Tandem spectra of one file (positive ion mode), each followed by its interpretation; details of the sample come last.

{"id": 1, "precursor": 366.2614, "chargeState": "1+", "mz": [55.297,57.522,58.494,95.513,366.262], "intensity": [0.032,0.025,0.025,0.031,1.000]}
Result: Tentative composition C19H37NNaO4+. This scan alone may not settle the call. RT = 233 s

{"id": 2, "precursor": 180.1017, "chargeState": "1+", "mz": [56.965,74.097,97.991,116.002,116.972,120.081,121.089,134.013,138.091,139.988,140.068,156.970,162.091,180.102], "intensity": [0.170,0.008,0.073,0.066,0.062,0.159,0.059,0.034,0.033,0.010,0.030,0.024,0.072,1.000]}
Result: Composition C10H14NO2+; not identified further. RT = 234 s

{"id": 3, "precursor": 327.1675, "chargeState": "1+", "mz": [133.101,140.925,146.057,147.065,172.092,202.084,226.109,309.261,327.167], "intensity": [0.026,0.020,0.020,0.043,0.020,0.534,0.024,0.027,1.000], "annotation": ["C10H13+","","","","","C10H13NNaO2+","","","precursor"]}
Result: C17H24N2NaO3+; most likely C17H24N2O3 as [M+Na]+. No structure assigned. This scan alone may not settle the call. Estimated probability 0.81. RT = 235 s

{"id": 4, "precursor": 333.2415, "chargeState": "1+", "mz": [95.085,105.070,107.085,121.101,133.101,135.117,145.101,147.117,149.132,159.117,297.220,315.195,315.232,333.242], "intensity": [0.143,0.123,0.191,0.181,0.201,0.149,0.146,0.189,0.168,0.197,0.312,0.126,0.433,1.000], "annotation": ["C7H11+","C8H9+","C8H11+","C9H13+","C10H13+","C10H15+","C11H13+","C11H15+","C11H17+","C12H15+","","","C21H31O2+ loss of H2O","precursor"]}
Result: C21H33O3+; most likely C21H32O3 as [M+H]+. No structure assigned. Estimated probability 0.88. RT = 237 s.
Structure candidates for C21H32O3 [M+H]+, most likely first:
  Alfaxalone, CC(=O)C1CCC2C3CCC4CC(O)CCC4(C)C3C(=O)CC12C 0.30
  CC(=O)C1=CCC2C3CCC4CC(O)C(O)CC4(C)C3CCC12C 0.13
  21-Hydroxypregnenolone, CC12CCC(O)CC1=CCC1C2CCC2(C)C(C(=O)CO)CCC12 0.12
  CC(=O)C1CCC2C3CC(O)=C4CC(O)CCC4(C)C3CCC12C 0.08
  something else 0.37

{"id": 5, "precursor": 297.2206, "chargeState": "1+", "mz": [67.055,81.070,107.085,133.101,147.117,159.117,171.118,175.112,197.133,204.932,232.929,250.940,279.209,297.220], "intensity": [0.060,0.056,0.128,0.075,0.075,0.129,0.053,0.048,0.051,0.061,0.173,0.128,0.225,1.000], "annotation": ["C5H7+","C6H9+","C8H11+","C10H13+","C11H15+","C12H15+","C13H15+","C12H15O+","C15H17+","","","","","precursor"]}
Result: Composition C21H29O+; not identified further. This scan alone may not settle the call. Estimated probability 0.92. RT = 238 s.
Structure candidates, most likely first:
  Alfaxalone, CC(=O)C1CCC2C3CCC4CC(O)CCC4(C)C3C(=O)CC12C as [M+H-2H2O]+ 0.21
  CC(O)C1CCC2C3=CC=C4CC(O)CC(O)C4(C)C3CCC21C as [M+H-2H2O]+ 0.14
  CC(O)C1=CCC2C3CC=C4C(O)C(O)CCC4(C)C3CCC12C as [M+H-2H2O]+ 0.07
  16-Dehydropregnenolone, CC(=O)C1=CCC2C3CC=C4CC(O)CCC4(C)C3CCC12C as [M+H-H2O]+ 0.06
  CC(=O)C1CCC2C3=CC=C4C=CCCC4(C)C3CCC12C as [M+H]+ 0.05
  something else 0.47

{"id": 6, "precursor": 194.1174, "chargeState": "1+", "mz": [58.066,70.942,71.952,106.049,111.968,112.967,112.978,129.978,130.978,130.989,135.044,136.047,172.954,194.117], "intensity": [0.243,0.022,0.286,0.013,0.087,0.076,0.079,0.056,0.027,0.109,0.636,0.024,0.017,1.000], "annotation": ["C3H8N+","","","","","","","","","","C8H7O2+ loss of C3H9N","","","precursor"]}
Result: C11H16NO2+; most likely C11H16NO2 as [M]+. No structure assigned. Estimated probability 0.81. RT = 241 s.
Structure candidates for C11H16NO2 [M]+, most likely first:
  (4-carboxyphenyl)methyl-trimethylazanium, C[N+](C)(C)Cc1ccc(C(=O)O)cc1 0.48
  (3-carboxyphenyl)methyl-trimethylazanium, C[N+](C)(C)Cc1cccc(C(=O)O)c1 0.03
  something else 0.49

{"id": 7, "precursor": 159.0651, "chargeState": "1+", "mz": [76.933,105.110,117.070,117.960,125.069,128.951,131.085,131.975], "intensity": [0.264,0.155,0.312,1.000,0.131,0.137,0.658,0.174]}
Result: Tentative composition C7H11O4+. This scan alone may not settle the call. RT = 245 s

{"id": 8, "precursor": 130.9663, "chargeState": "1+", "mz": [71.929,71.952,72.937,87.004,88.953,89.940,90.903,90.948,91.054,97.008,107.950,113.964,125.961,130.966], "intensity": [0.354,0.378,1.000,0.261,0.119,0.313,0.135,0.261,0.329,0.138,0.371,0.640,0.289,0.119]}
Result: Likely inorganic or metal-containing ion. Estimated probability 0.80. RT = 245 s

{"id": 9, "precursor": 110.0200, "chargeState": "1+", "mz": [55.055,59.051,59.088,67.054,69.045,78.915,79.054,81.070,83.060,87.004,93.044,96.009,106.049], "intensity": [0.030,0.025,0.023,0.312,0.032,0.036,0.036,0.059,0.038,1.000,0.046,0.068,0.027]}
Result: Unassigned. RT = 246 s

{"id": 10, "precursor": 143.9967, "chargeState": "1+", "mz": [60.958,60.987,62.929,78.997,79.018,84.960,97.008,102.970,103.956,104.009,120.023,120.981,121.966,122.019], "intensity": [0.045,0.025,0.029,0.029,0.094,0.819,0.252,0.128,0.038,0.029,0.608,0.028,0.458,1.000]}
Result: Likely inorganic or metal-containing ion. This scan alone may not settle the call. Estimated probability 0.78. RT = 248 s

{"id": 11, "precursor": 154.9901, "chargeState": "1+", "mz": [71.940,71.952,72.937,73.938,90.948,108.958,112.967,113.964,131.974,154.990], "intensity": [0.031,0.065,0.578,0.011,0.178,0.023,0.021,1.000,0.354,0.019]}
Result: Likely inorganic or metal-containing ion. Estimated probability 0.80. RT = 250 s

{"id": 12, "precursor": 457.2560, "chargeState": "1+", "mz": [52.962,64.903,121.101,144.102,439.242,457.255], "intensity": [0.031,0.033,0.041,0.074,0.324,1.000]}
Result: Composition C25H38NaO6+; not identified further. This scan alone may not settle the call. RT = 251 s

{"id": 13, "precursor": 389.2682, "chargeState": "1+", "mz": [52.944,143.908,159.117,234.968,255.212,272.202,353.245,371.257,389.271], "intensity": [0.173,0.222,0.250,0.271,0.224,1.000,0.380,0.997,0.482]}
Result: Tentative composition C24H37O4+. RT = 253 s

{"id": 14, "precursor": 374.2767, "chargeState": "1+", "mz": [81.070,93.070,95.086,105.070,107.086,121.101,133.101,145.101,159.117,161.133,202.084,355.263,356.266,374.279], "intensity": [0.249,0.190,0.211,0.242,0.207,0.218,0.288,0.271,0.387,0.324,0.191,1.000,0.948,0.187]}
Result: Composition C24H37O3+; not identified further. What was isolated is the M+1 isotope of that ion. Estimated probability 0.97. RT = 257 s

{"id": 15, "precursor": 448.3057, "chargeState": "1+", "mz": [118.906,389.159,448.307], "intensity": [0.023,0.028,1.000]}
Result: Tentative composition C26H42NO5+. This scan alone may not settle the call. RT = 265 s

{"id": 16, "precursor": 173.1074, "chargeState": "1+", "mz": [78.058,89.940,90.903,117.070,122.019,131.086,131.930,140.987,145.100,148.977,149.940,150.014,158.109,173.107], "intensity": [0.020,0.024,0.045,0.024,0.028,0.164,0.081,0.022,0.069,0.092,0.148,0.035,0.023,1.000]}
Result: Tentative composition C11H13N2+. This scan alone may not settle the call. RT = 269 s

{"id": 17, "precursor": 319.2418, "chargeState": "1+", "mz": [81.070,95.086,107.085,121.101,159.117,173.132,185.132,209.132,211.148,223.148,237.163,249.163,263.179,319.242], "intensity": [0.048,0.046,0.046,0.043,0.114,0.040,0.050,0.126,0.083,0.162,0.070,0.057,0.109,1.000], "annotation": ["C6H9+","C7H11+","C8H11+","C9H13+","C12H15+","C13H17+","C14H17+","C16H17+","C16H19+","C17H19+ loss of C7H12","C18H21+ loss of C6H10","C19H21+ loss of C5H10","C20H23+ loss of C4H8","precursor"]}
Result: Tentative composition C24H31+. Estimated probability 0.77. RT = 270 s

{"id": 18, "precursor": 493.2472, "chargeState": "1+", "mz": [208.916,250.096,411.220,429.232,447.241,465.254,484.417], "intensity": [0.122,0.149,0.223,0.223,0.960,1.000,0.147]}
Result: Mass differences fit CH2O2 to 447.241, CH2O2 + H2O to 429.232. Formula candidates: C23H43O7P2+, score 0.27; C28H39NaO4P+, score 0.09. RT = 271 s

{"id": 19, "precursor": 426.3210, "chargeState": "1+", "mz": [81.070,95.085,133.101,135.117,145.101,147.117,159.117,161.133,173.132,319.242,337.253,355.263,356.268,373.273], "intensity": [0.084,0.114,0.093,0.105,0.084,0.155,0.259,0.132,0.101,0.093,0.342,1.000,0.116,0.334], "annotation": ["C6H9+","C7H11+","C10H13+","C10H15+","C11H13+","C11H15+","C12H15+","C12H17+","C13H17+","","C24H33O+ loss of H11NO4","C24H35O2+ loss of H9NO3","","C24H37O3+ loss of 2 H2O + NH3"]}
Result: Likely Muricholic acid, CC(CCC(=O)O)C1CCC2C3C(O)C(O)C4CC(O)CCC4(C)C3CCC12C (C24H40O5, [M+NH4]+). Estimated probability 0.73. RT = 272 s.
Structure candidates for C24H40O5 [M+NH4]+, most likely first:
  Muricholic acid, CC(CCC(=O)O)C1CCC2C3C(O)C(O)C4CC(O)CCC4(C)C3CCC12C 0.73
  CC(CCC(=O)O)C1CCC2C3C(O)CC4CC(O)CCC4(C)C3C(O)CC12C 0.05
  something else 0.22

{"id": 20, "precursor": 311.2359, "chargeState": "1+", "mz": [68.974,79.096,81.070,95.085,121.101,159.116,210.140,253.195,272.280,281.235,283.243,293.228,311.237], "intensity": [0.062,0.055,0.094,0.077,0.088,0.083,0.091,0.094,0.073,0.071,0.111,0.090,1.000], "annotation": ["","","C6H9+","C7H11+","C9H13+","C12H15+","C16H18+•","C19H25+ loss of C3H6O","","","C21H31+ loss of CO","","precursor"]}
Result: Tentative composition C22H31O+. Estimated probability 0.74. RT = 276 s.
Structure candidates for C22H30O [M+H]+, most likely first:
  CC(C=CC1=C(C)CCCC1(C)C)=CC=C1CCC(C=O)=C1C 0.05
  C#CC1CCC2(C)C(=CC(C)C3C4CCC(=O)C4(C)CCC32)C1 0.04
  C=C1C=C2CCC3C(CCC4(C)C(=CC)C(=O)CC34)C2(C)CC1 0.03
  something else 0.88

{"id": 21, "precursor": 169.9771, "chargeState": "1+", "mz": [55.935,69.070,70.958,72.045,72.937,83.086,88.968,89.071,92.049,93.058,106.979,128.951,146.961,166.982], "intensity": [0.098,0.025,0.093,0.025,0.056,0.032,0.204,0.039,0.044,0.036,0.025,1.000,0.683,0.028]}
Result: Likely inorganic or metal-containing ion. Estimated probability 0.80. RT = 276 s

{"id": 22, "precursor": 353.2500, "chargeState": "1+", "mz": [83.086,143.085,145.101,209.133,225.164,235.148,245.153,253.158,271.169,285.184,297.184,317.225,335.237,353.248], "intensity": [0.137,0.182,0.115,0.124,0.164,0.522,0.140,0.442,0.469,0.152,0.187,0.342,0.417,1.000], "annotation": ["C6H11+","C11H11+","C11H13+","C16H17+","C17H21+","C18H19+","C16H21O2+","C18H21O+","C18H23O2+ loss of C6H10","C19H25O2+ loss of C5H8","C20H25O2+ loss of C4H8","C24H29+ loss of 2 H2O","C24H31O+ loss of H2O","precursor"]}
Result: Tentative composition C24H33O2+. Estimated probability 0.80. RT = 277 s

{"id": 23, "precursor": 379.2953, "chargeState": "1+", "mz": [67.055,72.081,81.070,109.102,147.080,151.076,163.075,175.076,245.190,273.185,344.260,361.285,362.287,379.297], "intensity": [0.140,0.491,0.165,0.055,0.049,0.055,0.054,0.085,0.060,0.086,0.340,1.000,0.070,0.263], "annotation": ["C5H7+","C4H10N+","C6H9+","C8H13+","C10H11O+","C9H11O2+","C10H11O2+","","C17H25O+","","","C22H37N2O2+ loss of H2O","","precursor"]}
Result: C22H39N2O3+; most likely C22H38N2O3 as [M+H]+. No structure assigned. Estimated probability 0.90. RT = 277 s

{"id": 24, "precursor": 371.2579, "chargeState": "1+", "mz": [93.070,107.086,145.101,157.101,159.117,197.132,199.148,209.133,243.139,335.235,336.238,353.247,354.252,371.258], "intensity": [0.089,0.083,0.080,0.100,0.069,0.156,0.100,0.082,0.081,0.605,0.069,1.000,0.179,0.973], "annotation": ["C7H9+","C8H11+","C11H13+","C12H13+","C12H15+","C15H17+","C15H19+","C16H17+","","","","C24H33O2+ loss of H2O","","precursor"]}
Result: C24H35O3+; most likely C24H38O5 as [M+H-2H2O]+. No structure assigned. Estimated probability 0.75. RT = 278 s.
Structure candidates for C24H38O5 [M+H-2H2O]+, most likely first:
  CC(CCC(=O)O)C1CCC2C3C(=CC(O)C12C)C1(C)CCC(O)CC1CC3O 0.12
  CC(CCC(=O)O)C1CCC2C3C(=O)C(O)C4CC(O)CCC4(C)C3CCC12C 0.10
  CC(CCC(=O)O)C1CCC2C3C(O)C=C4CC(O)CCC4(C)C3C(O)CC12C 0.03
  something else 0.75

{"id": 25, "precursor": 147.1165, "chargeState": "1+", "mz": [55.055,64.928,79.054,91.054,105.070,105.954,119.049,119.086,123.964,124.015,145.101,147.117], "intensity": [0.030,0.140,0.024,0.187,0.589,0.097,0.043,0.495,0.840,0.101,0.021,1.000], "annotation": ["","","","C7H7+ loss of C4H8","C8H9+ loss of C3H6","","","C9H11+ loss of C2H4","","","","precursor"]}
Result: Tentative composition C11H15+. Estimated probability 0.89. RT = 282 s

{"id": 26, "precursor": 446.3067, "chargeState": "1+", "mz": [75.026,81.070,84.059,90.916,92.053,105.070,133.101,147.117,174.096,199.924,261.995,337.251,428.298,446.306], "intensity": [1.000,0.080,0.049,0.062,0.107,0.075,0.055,0.070,0.059,0.075,0.061,0.104,0.112,0.295], "annotation": ["C3H7S+","C6H9+","","","C3H10NS+","C8H9+","C10H13+","C11H15+","","","","C24H33O+","C27H42NOS+ loss of H2O","precursor"]}
Result: Tentative composition C27H44NO2S+. Estimated probability 0.51. RT = 282 s.
Structure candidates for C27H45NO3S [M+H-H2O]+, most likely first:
  CSCCNC(=O)CCC(C)C1CCC2C3C(=O)CC4CC(O)CCC4(C)C3CCC12C (in silico) 0.14
  something else 0.86

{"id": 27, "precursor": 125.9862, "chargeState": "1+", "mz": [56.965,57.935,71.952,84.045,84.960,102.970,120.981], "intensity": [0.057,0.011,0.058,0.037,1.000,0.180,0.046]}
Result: Reads as calcium adduct ion (CaC3H4NO2+). Estimated probability 0.65. RT = 285 s

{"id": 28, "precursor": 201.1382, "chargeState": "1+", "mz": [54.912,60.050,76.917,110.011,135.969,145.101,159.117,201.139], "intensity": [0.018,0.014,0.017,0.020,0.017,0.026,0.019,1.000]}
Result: C13H17N2+; most likely C13H16N2 as [M+H]+. No structure assigned. RT = 285 s

{"id": 29, "precursor": 194.1174, "chargeState": "1+", "mz": [57.070,58.066,71.952,95.085,107.049,109.101,111.968,112.967,112.978,129.979,130.989,135.044,149.132,194.117], "intensity": [0.062,0.200,0.252,0.044,0.049,0.088,0.158,0.117,0.075,0.099,0.081,0.679,0.030,1.000], "annotation": ["C4H9+","C3H8N+","","C7H11+ loss of C4H5NO2","C7H7O+ loss of C4H9NO","C8H13+ loss of C3H3NO2","","","","","","C8H7O2+ loss of C3H9N","","precursor"]}
Result: C11H16NO2+; most likely C11H16NO2 as [M]+. No structure assigned. Estimated probability 0.79. RT = 286 s.
Structure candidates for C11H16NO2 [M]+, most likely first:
  (4-carboxyphenyl)methyl-trimethylazanium, C[N+](C)(C)Cc1ccc(C(=O)O)cc1 0.48
  (3-carboxyphenyl)methyl-trimethylazanium, C[N+](C)(C)Cc1cccc(C(=O)O)c1 0.03
  something else 0.49

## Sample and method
Organism or sample type: Rattus norvegicus
MS platform: Q Exactive
Study design: Rat cecum samples from two sites (MI and NY) were profiled by untargeted metabolomics as part of a study mapping gene-microbiome interactions and their effect on the microbiome and metabolome. Samples are run in plates together with blanks, washes and standard mixes.
Sample metadata: extract: 50% MeOH; method: C18 reverse phase, positive mode, Q Exactive; material: cecum; setting: site MI
Dataset: CMI - SEED - Cecum Metabolomics
